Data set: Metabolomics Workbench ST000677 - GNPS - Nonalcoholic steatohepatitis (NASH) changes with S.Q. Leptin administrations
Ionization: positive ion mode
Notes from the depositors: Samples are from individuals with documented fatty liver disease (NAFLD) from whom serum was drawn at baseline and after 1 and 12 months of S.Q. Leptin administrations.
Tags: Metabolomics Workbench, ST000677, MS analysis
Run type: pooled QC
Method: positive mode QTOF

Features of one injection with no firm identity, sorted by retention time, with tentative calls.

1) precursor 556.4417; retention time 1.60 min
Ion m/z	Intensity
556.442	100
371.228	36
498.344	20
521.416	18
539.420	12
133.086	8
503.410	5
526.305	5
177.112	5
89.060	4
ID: Tentatively Octaethylene glycol monododecyl ether, CCCCCCCCCCCCOCCOCCOCCOCCOCCOCCOCCOCCO or a related isomer (C28H58O9, [M+NH4]+).

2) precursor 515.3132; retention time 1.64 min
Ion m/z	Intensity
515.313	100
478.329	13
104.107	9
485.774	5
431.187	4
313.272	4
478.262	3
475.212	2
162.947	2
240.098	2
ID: Fragments with one fitting formula: 104.107 C5H14NO+. Often a marker: 104.107 (choline); isomers are possible.

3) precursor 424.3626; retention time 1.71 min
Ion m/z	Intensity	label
239.149	100	C10H23O6+ loss of C12H27N
424.365	89	precursor
407.338	48	C22H47O6+ loss of NH3
133.086	19
89.060	13
177.115	6
195.122	3
151.096	3
407.245	2
ID: Likely Laureth-5, CCCCCCCCCCCCOCCOCCOCCOCCOCCO or a close isomer (C22H46O6, [M+NH4]+).
Chance of each structure for C22H46O6 [M+NH4]+: Laureth-5, CCCCCCCCCCCCOCCOCCOCCOCCOCCO: 78%; CCCCCCCCCCC(C)OCCOCCOCCOCCOCCO: 4%; none of these: 18%

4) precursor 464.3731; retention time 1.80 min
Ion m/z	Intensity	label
464.374	100	precursor
223.169	97	C14H23O2+
447.345	95	C28H47O4+ loss of NH3
205.158	32	C14H21O+
429.333	29	C28H45O3+ loss of H2O + NH3
411.323	24	C28H43O2+ loss of 2 H2O + NH3
163.146	22
401.344	18
187.146	16
393.313	12	C28H41O+ loss of H9NO3
ID: C28H50NO4+; most likely C28H46O4 as [M+NH4]+. No structure assigned.

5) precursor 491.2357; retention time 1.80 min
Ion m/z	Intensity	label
435.169	100	C19H33O7P2+ loss of C4H8
491.232	34	precursor
229.003	33	C5H11O6P2+
183.040	16
379.107	12	C15H25O7P2+ loss of C8H16
165.032	10	C5H10O4P+
117.009	3
417.155	3
ID: Tentative composition C23H41O7P2+. Class: Benzene and substituted derivatives.

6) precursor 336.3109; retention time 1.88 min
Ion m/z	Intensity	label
151.096	100	C6H15O4+ loss of C12H27N
319.284	51	C18H39O4+ loss of NH3
336.311	41	precursor
89.059	19
133.086	8
169.158	3
ID: Tentatively Triethylene Glycol Monododecyl Ether, CCCCCCCCCCCCOCCOCCOCCO or a related isomer (C18H38O4, [M+NH4]+). Class: Organooxygen compounds.
Chance of each structure for C18H38O4 [M+NH4]+: Triethylene Glycol Monododecyl Ether, CCCCCCCCCCCCOCCOCCOCCO: 70%; 2-[2-[2-(10-methylundecoxy)ethoxy]ethoxy]ethanol, CC(C)CCCCCCCCCOCCOCCOCCO: 6%; 2-[2-[2-(3-methylundecoxy)ethoxy]ethoxy]ethanol, CCCCCCCCC(C)CCOCCOCCOCCO: 5%; 2-[2-[2-(9-methylundecoxy)ethoxy]ethoxy]ethanol, CCC(C)CCCCCCCCOCCOCCOCCO: 4%; 2-[2-[2-(5-methylundecoxy)ethoxy]ethoxy]ethanol, CCCCCCC(C)CCCCOCCOCCOCCO: 3%; none of these: 12%

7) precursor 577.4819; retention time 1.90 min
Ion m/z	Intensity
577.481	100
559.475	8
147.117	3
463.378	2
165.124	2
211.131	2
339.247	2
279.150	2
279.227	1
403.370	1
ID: Tentative composition C36H65O5+.

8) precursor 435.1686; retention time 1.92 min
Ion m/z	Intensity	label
435.169	100	precursor
229.002	39	C5H11O6P2+
183.041	18
165.031	11	C5H10O4P+
379.107	9	C15H25O7P2+ loss of C4H8
117.011	7
147.020	5	C5H8O3P+
417.156	3
159.023	2
135.020	1
ID: C19H33O7P2+; most likely C19H32O7P2 as [M+H]+. No structure assigned.
Chance of each structure for C19H32O7P2 [M+H]+: CC(C)(C)c1ccc(OP2OCC(CO)(COP(O)O)CO2)c(C(C)(C)C)c1 (in silico): 18%; none of these: 82%

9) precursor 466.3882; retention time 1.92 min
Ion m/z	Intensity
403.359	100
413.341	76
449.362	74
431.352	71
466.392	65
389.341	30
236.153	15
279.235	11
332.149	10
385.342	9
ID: Neutral losses: NH3 to 449.362, H2O + NH3 to 431.352.

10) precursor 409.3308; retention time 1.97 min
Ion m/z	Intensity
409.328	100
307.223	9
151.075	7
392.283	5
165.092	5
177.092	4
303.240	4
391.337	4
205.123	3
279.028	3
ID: Unknown.

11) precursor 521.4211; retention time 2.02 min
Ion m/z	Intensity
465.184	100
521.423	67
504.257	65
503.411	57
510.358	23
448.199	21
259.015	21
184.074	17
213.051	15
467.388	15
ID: Neutral losses: H2O to 503.411, 3 H2O to 467.388.

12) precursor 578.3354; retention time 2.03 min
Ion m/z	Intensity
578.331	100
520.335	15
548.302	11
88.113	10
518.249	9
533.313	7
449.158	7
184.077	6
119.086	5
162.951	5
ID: Neutral losses: CH3NO to 533.313. Fragments with one fitting formula: 119.086 C9H11+.

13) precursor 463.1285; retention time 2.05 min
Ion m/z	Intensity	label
281.054	100
380.961	55
446.130	54
223.062	50
297.089	44	C13H17N2O4S+ loss of C7H6N2O3
355.063	32
149.043	21	C5H9O5+
427.358	17
207.036	14	C4H7N4O6+
265.023	14	C6H9N4O6S+ loss of C14H14O
ID: [M+NH4]+ of C20H19N3O7S; best candidate, uncertain: O=C(O)c1cccc(NC(=O)C2CC(S)CN2C(=O)OCc2ccc([N+](=O)[O-])cc2)c1.

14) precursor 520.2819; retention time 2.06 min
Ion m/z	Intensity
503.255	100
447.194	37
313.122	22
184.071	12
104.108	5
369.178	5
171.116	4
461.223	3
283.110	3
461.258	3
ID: Formula candidates: C27H42N3O5S+ (77% of fragment height). Neutral losses: NH3 to 503.255.

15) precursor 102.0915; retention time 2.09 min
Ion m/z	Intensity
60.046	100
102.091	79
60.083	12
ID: Tentative composition C5H12NO+.

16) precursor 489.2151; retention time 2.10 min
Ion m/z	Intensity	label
377.091	100	C15H23O7P2+ loss of C8H16
489.214	76	precursor
433.153	53	C19H31O7P2+ loss of C4H8
321.029	38	C11H15O7P2+ loss of C12H24
147.020	12	C5H8O3P+
241.063	3
175.017	3
ID: Tentative composition C23H39O7P2+. Another ion of the same compound would help confirm this.

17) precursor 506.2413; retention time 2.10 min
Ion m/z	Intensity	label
489.217	100	C23H39O7P2+ loss of NH3
377.092	94	C15H23O7P2+ loss of C8H19N
433.155	65	C19H31O7P2+ loss of C4H11N
321.029	33	C11H15O7P2+ loss of C12H27N
506.243	30	precursor
147.020	7	C5H8O3P+
335.177	3
ID: C23H42NO7P2+; most likely C23H38O7P2 as [M+NH4]+. No structure assigned.
Chance of each structure for C23H38O7P2 [M+NH4]+: CC(C)(C)c1cc(C(C)(C)C)c(OP2OCC3(CO2)COP(=O)(O)OC3)c(C(C)(C)C)c1 (in silico): 18%; none of these: 82%

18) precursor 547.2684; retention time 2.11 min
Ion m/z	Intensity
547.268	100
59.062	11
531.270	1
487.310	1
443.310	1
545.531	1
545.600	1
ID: Tentative composition C25H45N2O7P2+. Another ion of the same compound would help confirm this.

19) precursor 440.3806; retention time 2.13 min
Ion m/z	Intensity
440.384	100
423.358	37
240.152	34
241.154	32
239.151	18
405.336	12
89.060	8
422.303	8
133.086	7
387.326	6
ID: Fragments with one fitting formula: 133.086 C6H13O3+, 89.060 C4H9O2+. Often a marker: 133.086 (polyethylene glycol unit), 89.060 (polyethylene glycol unit); isomers are possible.

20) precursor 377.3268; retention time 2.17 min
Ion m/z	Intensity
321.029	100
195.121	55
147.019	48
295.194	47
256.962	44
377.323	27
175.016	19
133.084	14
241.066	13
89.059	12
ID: Tentative composition C21H45O5+.

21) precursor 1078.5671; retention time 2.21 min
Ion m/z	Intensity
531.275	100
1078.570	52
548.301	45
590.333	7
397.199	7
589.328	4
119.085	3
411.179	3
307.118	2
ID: Tentative composition C66H80NO12+. Another ion of the same compound would help confirm this. Much of the strong signal is not assigned to this ion.

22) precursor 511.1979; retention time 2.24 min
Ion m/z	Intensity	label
511.197	100	precursor
455.136	22	C19H30NaO7P2+ loss of C4H8
184.073	6	C9H12O4+•
185.077	2
493.356	2
104.107	1
105.109	1
509.557	1
124.998	1
509.589	1
ID: C23H38NaO7P2+; most likely C23H38O7P2 as [M+Na]+. No structure assigned. Another ion of the same compound would help confirm this.

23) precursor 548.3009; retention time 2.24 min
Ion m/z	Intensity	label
531.273	100	C33H39O6+ loss of NH3
119.085	46	C9H11+
548.300	29	precursor
397.202	19	C24H29O5+ loss of C9H13NO
263.127	18	C15H19O4+
133.064	11	C9H9O+
411.180	10	C24H27O6+ loss of C9H15N
307.117	7	C16H19O6+
235.148	4
243.101	2
ID: C33H42NO6+; most likely C33H38O6 as [M+NH4]+. No structure assigned.

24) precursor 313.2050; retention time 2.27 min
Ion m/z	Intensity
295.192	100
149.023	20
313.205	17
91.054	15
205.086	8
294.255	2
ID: Formula candidates: C16H30N2O2P+ (51% of fragment height). Fragments with one fitting formula: 91.054 C7H7+.

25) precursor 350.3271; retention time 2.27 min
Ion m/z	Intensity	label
151.096	100	C6H15O4+ loss of C13H29N
350.326	45	precursor
333.300	43	C19H41O4+ loss of NH3
89.060	20
133.085	8
ID: Tentatively 2-[2-(2-tridecoxyethoxy)ethoxy]ethanol, CCCCCCCCCCCCCOCCOCCOCCO or a related isomer (C19H40O4, [M+NH4]+). Class: Organooxygen compounds.
Chance of each structure for C19H40O4 [M+NH4]+: 2-[2-(2-tridecoxyethoxy)ethoxy]ethanol, CCCCCCCCCCCCCOCCOCCOCCO: 51%; none of these: 49%

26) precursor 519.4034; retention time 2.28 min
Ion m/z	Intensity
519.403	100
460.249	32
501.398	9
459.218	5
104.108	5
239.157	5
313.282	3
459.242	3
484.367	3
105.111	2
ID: Tentative composition C30H56NaO5+. Another ion of the same compound would help confirm this.

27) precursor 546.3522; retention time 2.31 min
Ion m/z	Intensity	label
546.352	100	precursor
487.279	37	C23H45NaO7P+ loss of C3H9N
341.305	12	C21H41O3+
146.981	7	C2H5NaO4P+
544.610	1
ID: Likely the lipid LPC 18:0 (C26H54NO7P, [M+Na]+).

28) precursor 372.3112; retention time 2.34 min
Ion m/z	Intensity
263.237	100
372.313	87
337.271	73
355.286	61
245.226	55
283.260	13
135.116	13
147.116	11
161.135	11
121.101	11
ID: Fragments with one fitting formula: 147.116 C11H15+, 135.116 C10H15+, 121.101 C9H13+.

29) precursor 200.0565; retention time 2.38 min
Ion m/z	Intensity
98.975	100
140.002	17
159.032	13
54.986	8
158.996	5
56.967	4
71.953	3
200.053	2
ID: Likely calcium adduct ion: CaC5H15NO3Na+.

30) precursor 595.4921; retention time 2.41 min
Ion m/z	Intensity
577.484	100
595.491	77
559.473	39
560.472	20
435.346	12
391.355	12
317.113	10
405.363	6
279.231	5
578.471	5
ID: Formula candidates: C36H67O6+ (48% of fragment height). Top candidate: [M+H]+ of C36H66O6. Under C36H67O6+: fragments: 577.484 C36H65O5+, 559.473 C36H63O4+, 435.346 C27H47O4+, 391.355 C26H47O2+, 279.231 C18H31O2+.

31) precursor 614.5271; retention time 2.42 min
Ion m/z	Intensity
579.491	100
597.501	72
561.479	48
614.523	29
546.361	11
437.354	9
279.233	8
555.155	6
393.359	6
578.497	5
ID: Tentative composition C36H70NO6+. The selected precursor is its M+2 isotope peak.

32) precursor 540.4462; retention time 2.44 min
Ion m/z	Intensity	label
540.447	100	precursor
327.201	44	C14H31O8+
133.085	11
523.419	11	C28H59O8+ loss of NH3
177.111	6
89.060	5
283.175	2	C12H27O7+
221.136	2
239.150	1
505.429	1
ID: C28H62NO8+; most likely C28H58O8 as [M+NH4]+. No structure assigned.
Chance of each structure for C28H58O8 [M+NH4]+: CCCCCCCCCCCCCCOCCOCCOCCOCCOCCOCCOCCO: 26%; CCCCCCCCCCCCC(C)OCCOCCOCCOCCOCCOCCOCCO (in silico): 6%; none of these: 68%

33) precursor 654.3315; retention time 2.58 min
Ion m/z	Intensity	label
637.305	100	C33H51O8P2+ loss of NH3
581.243	32	C29H43O8P2+ loss of C4H11N
654.332	15	precursor
525.180	12	C25H35O8P2+ loss of C8H19N
393.087	4
337.024	3
469.118	2
ID: [M+NH4]+ of C33H50O8P2; best candidate, uncertain: CC(C)(C)c1ccc(OP2(=O)OCC3(CO2)COP(=O)(Oc2ccc(C(C)(C)C)cc2C(C)(C)C)OC3)c(C(C)(C)C)c1.
Chance of each structure for C33H50O8P2 [M+NH4]+: CC(C)(C)c1ccc(OP2(=O)OCC3(CO2)COP(=O)(Oc2ccc(C(C)(C)C)cc2C(C)(C)C)OC3)c(C(C)(C)C)c1: 63%; none of these: 37%

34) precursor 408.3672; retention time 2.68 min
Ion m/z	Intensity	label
195.123	100	C8H19O5+
391.343	85	C22H47O5+ loss of NH3
408.368	73	precursor
89.061	16
133.086	14
177.112	6
151.097	5	C6H15O4+
251.048	3
149.022	3
ID: Tentatively 2-[2-[2-(2-tetradecoxyethoxy)ethoxy]ethoxy]ethanol, CCCCCCCCCCCCCCOCCOCCOCCOCCO or a related isomer (C22H46O5, [M+NH4]+). Class: Organooxygen compounds.
Chance of each structure for C22H46O5 [M+NH4]+: 2-[2-[2-(2-tetradecoxyethoxy)ethoxy]ethoxy]ethanol, CCCCCCCCCCCCCCOCCOCCOCCOCCO: 51%; none of these: 49%
